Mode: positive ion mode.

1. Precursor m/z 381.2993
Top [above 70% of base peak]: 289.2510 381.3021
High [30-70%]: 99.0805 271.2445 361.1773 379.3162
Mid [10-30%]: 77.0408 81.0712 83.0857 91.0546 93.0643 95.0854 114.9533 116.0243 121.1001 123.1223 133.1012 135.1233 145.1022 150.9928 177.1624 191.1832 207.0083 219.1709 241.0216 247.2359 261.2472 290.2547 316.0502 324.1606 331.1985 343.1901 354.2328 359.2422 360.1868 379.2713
Ion formula probably C23H41O4+. Observed at 9.4 min.

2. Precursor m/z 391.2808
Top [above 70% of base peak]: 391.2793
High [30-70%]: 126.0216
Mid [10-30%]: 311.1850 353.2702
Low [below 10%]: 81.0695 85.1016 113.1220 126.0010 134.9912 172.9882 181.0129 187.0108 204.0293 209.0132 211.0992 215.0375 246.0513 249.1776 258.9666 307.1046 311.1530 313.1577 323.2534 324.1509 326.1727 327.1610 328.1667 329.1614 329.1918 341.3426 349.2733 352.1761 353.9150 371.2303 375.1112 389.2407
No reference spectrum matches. No formula scored well. By mass alone: 85.1016 C6H13+, 81.0695 C6H9+. Observed at 9.5 min.

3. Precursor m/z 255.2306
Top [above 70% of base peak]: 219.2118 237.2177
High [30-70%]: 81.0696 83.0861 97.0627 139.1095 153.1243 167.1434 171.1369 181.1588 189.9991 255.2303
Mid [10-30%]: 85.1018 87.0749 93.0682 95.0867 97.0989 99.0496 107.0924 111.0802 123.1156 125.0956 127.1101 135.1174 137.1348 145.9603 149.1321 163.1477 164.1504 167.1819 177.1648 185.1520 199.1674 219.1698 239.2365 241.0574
Ion formula C16H31O2+; adduct and structure open. Observed at 9.5 min.

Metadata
Organism: Mus musculus
Acquired on: maXis
Preparation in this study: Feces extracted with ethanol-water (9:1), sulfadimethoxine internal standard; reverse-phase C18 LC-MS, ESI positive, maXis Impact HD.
Extract: ethanol-water (9:1)
Method: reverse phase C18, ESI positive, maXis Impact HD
Health: NASH, obesity
Genotype: wild type
Treatment: high-fat diet
Antibiotics: none
Strain: C57Bl/6
Material: feces
Time: 6 months
Title: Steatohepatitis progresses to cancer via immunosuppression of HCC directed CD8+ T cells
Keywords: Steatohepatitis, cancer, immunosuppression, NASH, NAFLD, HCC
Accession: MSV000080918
